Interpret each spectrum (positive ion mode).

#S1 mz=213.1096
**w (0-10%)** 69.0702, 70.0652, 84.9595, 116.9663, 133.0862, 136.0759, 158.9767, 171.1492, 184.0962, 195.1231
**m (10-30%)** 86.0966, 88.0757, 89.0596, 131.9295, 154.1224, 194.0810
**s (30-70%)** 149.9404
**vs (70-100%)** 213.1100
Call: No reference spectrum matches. Formula: undetermined. Fragments with one fitting formula: 136.0759 C8H10NO+, 133.0862 C6H13O3+, 89.0596 C4H9O2+, 88.0757 C4H10NO+, 70.0652 C4H8N+, 69.0702 C5H9+. RT 1.4 min.

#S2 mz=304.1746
**w (0-10%)** 70.0654 [C4H8N+], 86.0601 [C4H8NO+], 87.0998, 107.0854 [C8H11+], 113.0960 [C7H13O+], 125.0959 [C8H13O+], 142.0651 [C10H8N+], 157.0428, 157.0758, 162.0191, 185.0709, 244.1546 [C12H22NO4+ (C2H4O2 lost)], 256.1548 [C13H22NO4+ (CH4O2 lost)], 286.1175, 287.1688
**m (10-30%)** 86.0965 [C5H12N+], 97.0648 [C6H9O+], 103.0323, 155.1063 [C9H15O2+], 159.0916, 162.0760 [C6H12NO4+]
**s (30-70%)** 174.0698
**vs (70-100%)** 286.1643 [C14H24NO5+ (H2O lost)]
Call: Ion formula probably C14H26NO6+. (p = 0.65). RT 1.5 min.

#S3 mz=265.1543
**w (0-10%)** 55.0547 [C4H7+], 265.1544 [precursor]
**m (10-30%)** 120.0807 [C8H10N+], 166.0863 [C9H12NO2+ (C5H9NO lost)]
**vs (70-100%)** 72.0810 [C4H10N+]
Call: Likely Valylphenylalanine, CC(C)C(N)C(=O)NC(Cc1ccccc1)C(=O)O or a close isomer (C14H20N2O3, [M+H]+). Likely class: Carboxylic acids and derivatives. (p = 0.77). RT 1.5 min.
Chance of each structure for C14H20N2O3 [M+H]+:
  Valylphenylalanine, CC(C)C(N)C(=O)NC(Cc1ccccc1)C(=O)O 0.77
  not listed 0.23

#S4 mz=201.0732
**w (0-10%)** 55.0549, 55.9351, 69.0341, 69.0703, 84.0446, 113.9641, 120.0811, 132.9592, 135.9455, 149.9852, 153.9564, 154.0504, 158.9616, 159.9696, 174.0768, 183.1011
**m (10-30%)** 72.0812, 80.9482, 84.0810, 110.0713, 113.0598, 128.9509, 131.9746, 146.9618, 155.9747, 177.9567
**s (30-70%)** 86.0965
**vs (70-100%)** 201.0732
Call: Likely inorganic or metal-containing ion. A better scan would help confirm this. (p = 0.78). RT 1.5 min.

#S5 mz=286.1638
**w (0-10%)** 69.0703 [C5H9+], 72.0810 [C4H10N+], 84.0441 [C4H6NO+], 84.9600, 89.0595 [C4H9O2+], 95.0854 [C7H11+], 104.0703 [C4H10NO2+], 107.0853 [C8H11+], 125.0957 [C8H13O+], 129.1019, 132.0658 [C5H10NO3+], 133.0860 [C6H13O3+], 143.1177, 188.0680, 222.8987, 228.1232 [C11H18NO4+ (C3H6O lost)], 240.1517, 240.9090, 244.1544 [C12H22NO4+ (C2H2O lost)], 268.1544 [C14H22NO4+ (H2O lost)]
**m (10-30%)** 70.0655 [C4H8N+], 86.0965 [C5H12N+], 97.0647 [C6H9O+], 113.0960 [C7H13O+], 155.1067 [C9H15O2+], 162.0762 [C6H12NO4+]
**s (30-70%)** 116.0706 [C5H10NO2+]
**vs (70-100%)** 286.1642 [precursor]
Call: Ion formula probably C14H24NO5+. A better scan would help confirm this. (p = 0.82). RT 1.5 min.

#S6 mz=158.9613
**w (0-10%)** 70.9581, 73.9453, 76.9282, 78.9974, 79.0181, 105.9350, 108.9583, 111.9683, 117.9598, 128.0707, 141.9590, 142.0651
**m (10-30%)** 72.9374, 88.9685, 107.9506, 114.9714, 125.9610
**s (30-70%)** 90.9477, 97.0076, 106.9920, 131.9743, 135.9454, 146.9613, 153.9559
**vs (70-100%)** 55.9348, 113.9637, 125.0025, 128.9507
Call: Likely inorganic or metal-containing ion. (p = 0.80). RT 1.5 min.

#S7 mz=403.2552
**w (0-10%)** 60.0448 [C2H6NO+], 74.0603 [C3H8NO+], 84.0808 [C5H10N+], 101.0712 [C4H9N2O+], 128.1071 [C7H14NO+], 129.1020 [C6H13N2O+], 136.0758 [C8H10NO+], 157.0610 [C6H9N2O3+], 187.1078 [C8H15N2O3+], 199.1804 [C11H23N2O+]
**m (10-30%)** 70.0653 [C4H8N+]
**s (30-70%)** 72.0810 [C4H10N+], 173.1284 [C8H17N2O2+], 201.1232 [C9H17N2O3+], 203.1389 [C9H19N2O3+]
**vs (70-100%)** 86.0965 [C5H12N+]
Call: C18H35N4O6+; most likely C18H34N4O6 as [M+H]+. No structure assigned. (p = 0.90). RT 1.5 min.

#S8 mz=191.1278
**w (0-10%)** 67.0545 [C5H7+], 71.0494 [C4H7O+], 73.0289, 81.0336, 85.0285, 87.0439, 91.0543 [C7H7+], 105.9627, 109.0283, 111.0805 [C7H11O+ (C2H8O3 lost)], 113.0595 [C6H9O2+ (C3H10O2 lost)], 125.0229, 168.9779
**m (10-30%)** 69.0338 [C4H5O+], 93.0699 [C7H9+ (C2H10O4 lost)], 99.0441 [C5H7O2+ (C4H12O2 lost)], 116.9661, 127.0390, 149.9406
**s (30-70%)** 97.0284 [C5H5O2+ (C4H14O2 lost)], 109.1011 [C8H13+ (CH6O4 lost)], 119.0855 [C9H11+ (H8O4 lost)], 139.9821, 155.1067 [C9H15O2+ (2 H2O lost)], 167.9771
**vs (70-100%)** 95.0855 [C7H11+ (C2H8O4 lost)], 137.0961 [C9H13O+ (3 H2O lost)]
Call: C9H19O4+; most likely C9H18O4 as [M+H]+. No structure assigned. (p = 0.89). RT 1.4 min.

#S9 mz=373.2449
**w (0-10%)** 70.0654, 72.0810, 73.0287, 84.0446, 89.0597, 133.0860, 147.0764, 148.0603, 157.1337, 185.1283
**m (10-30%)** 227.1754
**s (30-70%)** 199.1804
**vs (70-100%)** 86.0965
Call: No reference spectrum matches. Formula: undetermined. Fragments with one fitting formula: 147.0764 C5H11N2O3+, 133.0860 C6H13O3+, 89.0597 C4H9O2+, 86.0965 C5H12N+, 72.0810 C4H10N+. RT 1.5 min.

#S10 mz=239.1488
**w (0-10%)** 73.0286 [C3H5O2+], 87.0441, 151.0963 [C6H15O4+ from *OCCOCCOCCO], 177.1124 [C8H17O4+ from *CCOCCOCCOCCO], 239.1487 [precursor]
**m (10-30%)** 195.1227 [C8H19O5+ (C2H4O lost)]
**s (30-70%)** 133.0858 [C6H13O3+ from *CCOCCOCCO]
**vs (70-100%)** 89.0597 [C4H9O2+ from *CCOCCO]
Call: [M+H]+ of C10H22O6, probably pentaethylene glycol, OCCOCCOCCOCCOCCO. Likely class: Organooxygen compounds. (p = 0.88). RT 1.6 min.
Chance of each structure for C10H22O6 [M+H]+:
  pentaethylene glycol, OCCOCCOCCOCCOCCO 0.88
  not listed 0.12

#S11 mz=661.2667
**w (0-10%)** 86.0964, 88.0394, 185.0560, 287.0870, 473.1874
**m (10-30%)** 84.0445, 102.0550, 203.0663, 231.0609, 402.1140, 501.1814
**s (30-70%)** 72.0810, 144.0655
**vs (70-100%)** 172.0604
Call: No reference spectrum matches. Formula: undetermined. Fragments with one fitting formula: 144.0655 C6H10NO3+, 102.0550 C4H8NO2+, 88.0394 C3H6NO2+, 86.0964 C5H12N+, 84.0445 C4H6NO+, 72.0810 C4H10N+. RT 1.6 min.

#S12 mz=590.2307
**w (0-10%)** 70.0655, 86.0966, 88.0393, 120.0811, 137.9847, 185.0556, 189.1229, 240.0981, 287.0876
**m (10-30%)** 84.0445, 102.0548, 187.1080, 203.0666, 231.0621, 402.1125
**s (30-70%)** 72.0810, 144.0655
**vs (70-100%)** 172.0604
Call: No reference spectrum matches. Formula: undetermined. Fragments with one fitting formula: 144.0655 C6H10NO3+, 102.0548 C4H8NO2+, 88.0393 C3H6NO2+, 84.0445 C4H6NO+, 72.0810 C4H10N+. RT 1.5 min.

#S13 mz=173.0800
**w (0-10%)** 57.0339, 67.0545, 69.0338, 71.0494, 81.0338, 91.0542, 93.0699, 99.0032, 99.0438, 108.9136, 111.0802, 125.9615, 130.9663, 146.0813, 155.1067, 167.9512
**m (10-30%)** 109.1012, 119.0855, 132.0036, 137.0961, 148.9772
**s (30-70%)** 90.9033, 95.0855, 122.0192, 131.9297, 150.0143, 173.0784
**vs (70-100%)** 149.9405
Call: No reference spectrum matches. Formula: undetermined. Fragments with one fitting formula: 119.0855 C9H11+, 95.0855 C7H11+, 93.0699 C7H9+, 81.0338 C5H5O+, 71.0494 C4H7O+, 69.0338 C4H5O+. RT 1.5 min.

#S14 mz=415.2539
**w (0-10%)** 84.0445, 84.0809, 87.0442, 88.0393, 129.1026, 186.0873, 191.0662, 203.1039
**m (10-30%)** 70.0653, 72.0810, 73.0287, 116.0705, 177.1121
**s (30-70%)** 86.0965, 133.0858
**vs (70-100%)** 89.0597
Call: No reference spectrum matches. Formula candidates: C19H35N4O6+ 0.33. Fragments with one fitting formula: 133.0858 C6H13O3+, 129.1026 C6H13N2O+, 116.0705 C5H10NO2+, 89.0597 C4H9O2+, 88.0393 C3H6NO2+, 87.0442 C4H7O2+, 86.0965 C5H12N+, 84.0445 C4H6NO+, 73.0287 C3H5O2+, 72.0810 C4H10N+, 70.0653 C4H8N+. RT 1.5 min.

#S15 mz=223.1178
**w (0-10%)** 113.9636, 141.9589, 156.9824, 159.9692, 174.9932, 176.9804, 195.1223 [C8H19O5+ (CO lost)], 199.9965
**m (10-30%)** 133.0859 [C6H13O3+ (C3H6O3 lost)], 155.9748, 177.9565, 200.9719
**s (30-70%)** 89.0598 [C4H9O2+]
**vs (70-100%)** 73.0286 [C3H5O2+]
Call: [M+H]+ of C9H18O6; best candidate, uncertain: 2-[2-[2-(2-hydroxyethoxy)ethoxy]ethoxy]ethyl formate, O=COCCOCCOCCOCCO. Likely class: Carboxylic acids and derivatives. (p = 0.50). RT 1.5 min.
Chance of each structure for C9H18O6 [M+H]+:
  2-[2-[2-(2-hydroxyethoxy)ethoxy]ethoxy]ethyl formate, O=COCCOCCOCCOCCO 0.50
  not listed 0.50

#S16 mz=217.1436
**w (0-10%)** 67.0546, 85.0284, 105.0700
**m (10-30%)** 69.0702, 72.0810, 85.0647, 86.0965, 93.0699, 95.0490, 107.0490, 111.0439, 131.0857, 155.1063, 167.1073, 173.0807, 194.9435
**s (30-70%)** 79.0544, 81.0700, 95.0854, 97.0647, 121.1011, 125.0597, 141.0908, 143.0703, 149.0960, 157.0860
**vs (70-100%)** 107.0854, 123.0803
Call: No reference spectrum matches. Formula: undetermined. Fragments with one fitting formula: 157.0860 C8H13O3+, 143.0703 C7H11O3+, 141.0908 C8H13O2+, 97.0647 C6H9O+, 95.0854 C7H11+, 86.0965 C5H12N+, 85.0647 C5H9O+, 85.0284 C4H5O2+, 81.0700 C6H9+, 72.0810 C4H10N+, 69.0702 C5H9+, 67.0546 C5H7+. RT 1.6 min.

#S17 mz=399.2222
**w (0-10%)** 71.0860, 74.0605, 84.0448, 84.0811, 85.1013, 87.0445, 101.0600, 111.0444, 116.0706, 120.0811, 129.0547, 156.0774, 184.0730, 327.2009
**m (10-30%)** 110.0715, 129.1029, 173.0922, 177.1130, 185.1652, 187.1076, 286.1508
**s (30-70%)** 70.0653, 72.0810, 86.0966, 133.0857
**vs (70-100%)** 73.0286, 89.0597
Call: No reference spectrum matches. Formula: undetermined. Fragments with one fitting formula: 173.0922 C7H13N2O3+, 133.0857 C6H13O3+, 89.0597 C4H9O2+, 86.0966 C5H12N+, 84.0448 C4H6NO+, 73.0286 C3H5O2+, 72.0810 C4H10N+, 70.0653 C4H8N+. RT 1.5 min.

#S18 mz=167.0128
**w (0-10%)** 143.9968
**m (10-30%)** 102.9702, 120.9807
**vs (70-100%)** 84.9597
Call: Likely inorganic or metal-containing ion. (p = 0.80). RT 1.6 min.

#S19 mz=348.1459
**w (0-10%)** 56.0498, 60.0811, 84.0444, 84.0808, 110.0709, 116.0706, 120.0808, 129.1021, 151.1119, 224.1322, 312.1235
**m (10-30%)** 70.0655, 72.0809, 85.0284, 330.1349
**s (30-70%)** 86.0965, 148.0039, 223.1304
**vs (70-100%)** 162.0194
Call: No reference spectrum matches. Formula: undetermined. Precursor loses H2O to 330.1349. Fragments with one fitting formula: 129.1021 C6H13N2O+, 120.0808 C8H10N+, 86.0965 C5H12N+, 85.0284 C4H5O2+, 84.0808 C5H10N+, 84.0444 C4H6NO+, 72.0809 C4H10N+, 70.0655 C4H8N+. RT 1.5 min.

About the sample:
Source given for the study: environmental samples
Instrument: Q Exactive
Preparation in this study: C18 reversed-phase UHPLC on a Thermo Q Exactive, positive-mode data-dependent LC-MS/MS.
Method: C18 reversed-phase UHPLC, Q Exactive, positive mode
Title: EMP 500 Metabolomics
